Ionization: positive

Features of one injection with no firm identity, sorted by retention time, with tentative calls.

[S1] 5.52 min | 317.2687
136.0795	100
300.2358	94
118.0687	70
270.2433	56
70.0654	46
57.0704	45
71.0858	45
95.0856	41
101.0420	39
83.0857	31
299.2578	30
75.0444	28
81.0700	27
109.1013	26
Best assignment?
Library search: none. No formula scored well. Mass differences fit H2O to 299.2578. Low-mass fragments fit 109.1013 C8H13+, 95.0856 C7H11+, 83.0857 C6H11+, 81.0700 C6H9+, 75.0444 C3H7O2+, 71.0858 C5H11+, 70.0654 C4H8N+, 57.0704 C4H9+.

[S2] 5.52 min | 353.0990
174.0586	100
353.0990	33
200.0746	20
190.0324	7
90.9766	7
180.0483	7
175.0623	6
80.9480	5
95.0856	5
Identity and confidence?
[M+H]+ of C16H20N2O3S2; a weak lead is CCOC(=O)C1CSC(C2CSC(c3ccccc3O)=N2)N1C or something close to it. Class: Carboxylic acids and derivatives. (p = 0.51).
Possible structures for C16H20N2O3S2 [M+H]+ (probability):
0.27 CCOC(=O)C1CSC(C2CSC(c3ccccc3O)=N2)N1C
0.09 Watasemycin B, CC1SC(c2ccccc2O)=NC1C1SCC(C)(C(=O)O)N1C
0.07 COC(=O)C1(C)CSC(C2CSC(c3ccccc3O)=N2)N1C (in silico)
0.57 something else

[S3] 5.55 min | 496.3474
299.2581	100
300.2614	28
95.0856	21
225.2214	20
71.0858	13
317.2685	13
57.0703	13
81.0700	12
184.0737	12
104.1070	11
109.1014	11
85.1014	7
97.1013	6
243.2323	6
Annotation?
Tentatively the lipid MGMG 15:0 (C24H46O9, [M+NH4]+). This scan alone may not settle the call. (p = 0.66)

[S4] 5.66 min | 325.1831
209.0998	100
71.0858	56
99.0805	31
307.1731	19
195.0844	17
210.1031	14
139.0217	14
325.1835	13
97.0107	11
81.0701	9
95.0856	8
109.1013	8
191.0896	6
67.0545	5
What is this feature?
Likely formula C18H28O3S ([M+H]+, ion C18H29O3S+). (p = 0.85).
Possible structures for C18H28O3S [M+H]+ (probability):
0.13 CCCCCC(=O)c1ccc(CCCCCCCC(=O)O)s1 (in silico)
0.87 something else

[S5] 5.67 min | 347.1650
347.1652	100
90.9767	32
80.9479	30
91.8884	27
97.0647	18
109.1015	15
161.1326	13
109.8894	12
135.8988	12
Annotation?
Ion formula C18H28NaO3S+; adduct and structure open. This ion alone may not settle the call.

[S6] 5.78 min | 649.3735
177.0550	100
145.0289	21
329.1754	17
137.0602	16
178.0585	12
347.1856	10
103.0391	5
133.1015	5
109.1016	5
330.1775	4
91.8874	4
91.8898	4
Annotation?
Best ion formula, uncertain: C39H53O8+. (p = 0.55)

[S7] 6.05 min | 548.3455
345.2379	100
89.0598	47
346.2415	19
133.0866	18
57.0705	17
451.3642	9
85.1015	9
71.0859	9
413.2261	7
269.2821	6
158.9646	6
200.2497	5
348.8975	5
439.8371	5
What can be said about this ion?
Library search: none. No formula scored well. Low-mass fragments fit 133.0866 C6H13O3+, 89.0598 C4H9O2+, 85.1015 C6H13+, 71.0859 C5H11+.

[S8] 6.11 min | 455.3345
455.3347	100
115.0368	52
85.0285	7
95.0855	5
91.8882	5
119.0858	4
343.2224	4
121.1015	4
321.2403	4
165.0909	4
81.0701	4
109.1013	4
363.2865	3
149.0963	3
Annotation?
Best ion formula, uncertain: C24H48NaO6+. (p = 0.80)

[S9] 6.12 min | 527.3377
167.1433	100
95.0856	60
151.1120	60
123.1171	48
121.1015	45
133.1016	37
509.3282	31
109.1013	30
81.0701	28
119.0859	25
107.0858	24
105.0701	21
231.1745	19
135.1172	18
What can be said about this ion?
Best ion formula, uncertain: C32H47O6+. (p = 0.55)

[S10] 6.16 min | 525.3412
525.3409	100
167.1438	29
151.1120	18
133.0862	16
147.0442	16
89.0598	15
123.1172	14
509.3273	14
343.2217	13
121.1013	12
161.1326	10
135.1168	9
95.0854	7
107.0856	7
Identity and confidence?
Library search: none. Tentative formulas, best first: C29H49O8+ 0.10. Low-mass fragments fit 167.1438 C11H19O+, 161.1326 C12H17+, 151.1120 C10H15O+, 135.1168 C10H15+, 133.0862 C6H13O3+, 123.1172 C9H15+, 121.1013 C9H13+, 89.0598 C4H9O2+.

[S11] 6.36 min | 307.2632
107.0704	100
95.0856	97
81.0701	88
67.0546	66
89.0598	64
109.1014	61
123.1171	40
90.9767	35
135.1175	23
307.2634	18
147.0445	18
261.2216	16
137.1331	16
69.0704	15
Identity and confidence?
Ion formula C20H35O2+; adduct and structure open. (p = 1.00)

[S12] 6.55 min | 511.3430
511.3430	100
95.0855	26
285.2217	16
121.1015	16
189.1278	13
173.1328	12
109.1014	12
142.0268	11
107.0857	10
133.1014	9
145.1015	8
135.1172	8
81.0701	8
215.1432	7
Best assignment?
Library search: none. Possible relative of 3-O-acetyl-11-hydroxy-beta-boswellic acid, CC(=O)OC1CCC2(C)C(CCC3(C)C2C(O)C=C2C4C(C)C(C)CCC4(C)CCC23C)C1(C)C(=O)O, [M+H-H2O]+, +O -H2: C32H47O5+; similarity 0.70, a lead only. No formula scored well. Low-mass fragments fit 173.1328 C13H17+, 145.1015 C11H13+, 135.1172 C10H15+, 133.1014 C10H13+, 121.1015 C9H13+, 109.1014 C8H13+, 107.0857 C8H11+, 95.0855 C7H11+.

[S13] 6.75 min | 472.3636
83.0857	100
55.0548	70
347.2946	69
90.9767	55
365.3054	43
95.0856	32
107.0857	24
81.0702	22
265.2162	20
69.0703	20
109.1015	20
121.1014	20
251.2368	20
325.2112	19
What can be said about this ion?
Best ion formula, uncertain: C26H50NO6+. (p = 0.53)

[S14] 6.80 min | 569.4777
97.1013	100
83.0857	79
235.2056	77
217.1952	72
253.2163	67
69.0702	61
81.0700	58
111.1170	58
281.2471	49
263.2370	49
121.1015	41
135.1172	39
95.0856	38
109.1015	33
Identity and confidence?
Likely formula C34H64O6 ([M+H]+, ion C34H65O6+). (p = 0.84)

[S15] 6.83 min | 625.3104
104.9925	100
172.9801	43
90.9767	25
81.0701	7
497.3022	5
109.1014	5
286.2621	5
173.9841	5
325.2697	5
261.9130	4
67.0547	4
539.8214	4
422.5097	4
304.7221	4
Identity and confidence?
Best ion formula, uncertain: C29H45N4O11+. This spectrum alone may not be enough to confirm it. (p = 0.52)

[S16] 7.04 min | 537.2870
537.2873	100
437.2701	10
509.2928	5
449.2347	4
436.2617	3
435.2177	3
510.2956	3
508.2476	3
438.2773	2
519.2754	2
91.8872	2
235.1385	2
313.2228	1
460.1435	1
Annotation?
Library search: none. No formula scored well. Mass differences fit CO to 509.2928.

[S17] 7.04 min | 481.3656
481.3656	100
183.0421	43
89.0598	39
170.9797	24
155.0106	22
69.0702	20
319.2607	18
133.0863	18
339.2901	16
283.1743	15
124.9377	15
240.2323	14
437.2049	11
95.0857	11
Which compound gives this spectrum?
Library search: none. No formula scored well. Low-mass fragments fit 133.0863 C6H13O3+, 95.0857 C7H11+, 89.0598 C4H9O2+, 69.0702 C5H9+.

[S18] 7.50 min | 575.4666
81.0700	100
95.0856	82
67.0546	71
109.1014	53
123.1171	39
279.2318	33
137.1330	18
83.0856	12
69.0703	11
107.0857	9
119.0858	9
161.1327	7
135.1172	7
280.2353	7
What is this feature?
Best ion formula, uncertain: C36H63O5+. This spectrum alone may not be enough to confirm it. (p = 0.66)

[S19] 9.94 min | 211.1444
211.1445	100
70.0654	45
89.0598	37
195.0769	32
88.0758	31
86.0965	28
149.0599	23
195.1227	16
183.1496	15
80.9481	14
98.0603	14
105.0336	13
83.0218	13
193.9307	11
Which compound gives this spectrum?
Likely formula C11H18N2O2 ([M+H]+, ion C11H19N2O2+). This scan alone may not settle the call. (p = 0.93).
Possible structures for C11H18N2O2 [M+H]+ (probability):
0.40 Cyclo(proline-leucine), CC(C)CC1NC(=O)C2CCCN2C1=O
0.04 CC(C)CC1C(=O)NC2CCCN2C1=O
0.56 something else
